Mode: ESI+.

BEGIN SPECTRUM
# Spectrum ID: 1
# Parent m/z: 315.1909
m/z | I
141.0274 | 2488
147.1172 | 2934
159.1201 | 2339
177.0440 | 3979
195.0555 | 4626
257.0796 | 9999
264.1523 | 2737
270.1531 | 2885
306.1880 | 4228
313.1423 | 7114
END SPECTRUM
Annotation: By mass alone: 147.1172 C11H15+. tR 8.7 min.

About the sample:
Source: Citrus sinensis
Acquired on: maXis 4G
Study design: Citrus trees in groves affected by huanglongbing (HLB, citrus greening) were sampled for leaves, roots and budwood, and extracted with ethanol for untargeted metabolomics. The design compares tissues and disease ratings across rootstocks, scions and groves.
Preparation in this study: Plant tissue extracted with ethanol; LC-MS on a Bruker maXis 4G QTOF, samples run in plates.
Genotype: rootstock: Swingle
Material: Roots
Hlb disease rating: 3
Strain: Hamlin
Study: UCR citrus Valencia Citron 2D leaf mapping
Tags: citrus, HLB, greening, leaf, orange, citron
